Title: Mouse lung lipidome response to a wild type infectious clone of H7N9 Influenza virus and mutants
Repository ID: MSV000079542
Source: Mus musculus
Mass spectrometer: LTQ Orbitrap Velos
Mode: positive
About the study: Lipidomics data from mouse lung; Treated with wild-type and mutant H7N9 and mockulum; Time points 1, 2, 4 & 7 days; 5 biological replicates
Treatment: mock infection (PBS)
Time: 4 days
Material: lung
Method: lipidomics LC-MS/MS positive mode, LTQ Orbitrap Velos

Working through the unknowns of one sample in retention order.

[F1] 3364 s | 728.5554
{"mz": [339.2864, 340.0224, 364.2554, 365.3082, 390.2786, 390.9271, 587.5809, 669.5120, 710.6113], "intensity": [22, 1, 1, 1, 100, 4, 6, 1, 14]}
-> Likely the lipid PE O-36:3 (C41H78NO7P, [M+H]+). A better scan would help confirm this. Estimated probability 0.80.
Peak formulas, by exact mass: 390.2786 = C27H36NO+

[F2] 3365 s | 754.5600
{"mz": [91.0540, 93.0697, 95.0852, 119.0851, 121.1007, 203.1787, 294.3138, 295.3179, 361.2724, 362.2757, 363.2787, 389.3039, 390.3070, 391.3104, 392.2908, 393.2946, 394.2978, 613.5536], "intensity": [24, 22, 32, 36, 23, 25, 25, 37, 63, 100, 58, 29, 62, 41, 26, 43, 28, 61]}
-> By mass alone: 121.1007 C9H13+, 119.0851 C9H11+, 95.0852 C7H11+, 93.0697 C7H9+, 91.0540 C7H7+. No confident formula. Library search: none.

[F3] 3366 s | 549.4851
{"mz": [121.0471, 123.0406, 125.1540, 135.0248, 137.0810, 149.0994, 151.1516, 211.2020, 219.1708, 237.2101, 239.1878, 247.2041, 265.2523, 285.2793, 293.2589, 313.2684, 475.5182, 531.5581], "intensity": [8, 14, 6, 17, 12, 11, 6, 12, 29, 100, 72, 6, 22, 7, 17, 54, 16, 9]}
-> Ion formula probably C35H65O4+. Some main peaks are unassigned, so the spectrum may be mixed.

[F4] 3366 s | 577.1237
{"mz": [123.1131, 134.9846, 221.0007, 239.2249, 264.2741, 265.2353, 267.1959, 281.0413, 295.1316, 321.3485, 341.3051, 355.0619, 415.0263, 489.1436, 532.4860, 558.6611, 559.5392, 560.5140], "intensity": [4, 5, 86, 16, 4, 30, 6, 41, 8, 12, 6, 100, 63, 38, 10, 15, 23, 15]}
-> Likely siloxane background ion. A better scan would help confirm this. Estimated probability 0.93.

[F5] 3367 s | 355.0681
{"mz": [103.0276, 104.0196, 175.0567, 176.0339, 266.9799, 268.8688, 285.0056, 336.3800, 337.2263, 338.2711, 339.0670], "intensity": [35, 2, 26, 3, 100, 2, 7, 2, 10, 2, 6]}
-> Likely siloxane background ion. A better scan would help confirm this. Estimated probability 0.93.

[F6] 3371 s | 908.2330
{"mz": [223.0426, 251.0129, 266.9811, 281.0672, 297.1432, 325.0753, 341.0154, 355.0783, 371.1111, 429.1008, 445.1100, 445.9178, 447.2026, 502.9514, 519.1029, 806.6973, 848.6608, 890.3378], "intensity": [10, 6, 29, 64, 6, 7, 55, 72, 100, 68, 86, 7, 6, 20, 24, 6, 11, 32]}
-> Likely siloxane background ion. A better scan would help confirm this. Estimated probability 0.93.

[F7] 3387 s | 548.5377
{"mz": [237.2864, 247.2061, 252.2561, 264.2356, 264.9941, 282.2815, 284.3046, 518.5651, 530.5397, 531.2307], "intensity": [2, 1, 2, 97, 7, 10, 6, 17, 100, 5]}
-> Composition C36H70NO2+; not identified further. A better scan would help confirm this. Some main peaks are unassigned, so the spectrum may be mixed.

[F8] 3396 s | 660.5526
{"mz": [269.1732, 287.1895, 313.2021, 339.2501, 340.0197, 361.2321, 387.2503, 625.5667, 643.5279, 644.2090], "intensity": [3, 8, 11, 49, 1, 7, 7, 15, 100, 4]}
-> Ion formula probably C41H74NO5+. Estimated probability 0.74.
Chance of each structure for C41H70O5 [M+NH4]+: CCCCCCCCCCCCCCCCCOC(=O)CCC(C)C1CCC2C3C(=O)CC4CC(O)CCC4(C)C3CC(=O)C12C (in silico), p=13%; something else, p=87%
Peak formulas, by exact mass: 313.2021 = C20H27NO2+•; 643.5279 = C41H71O5+
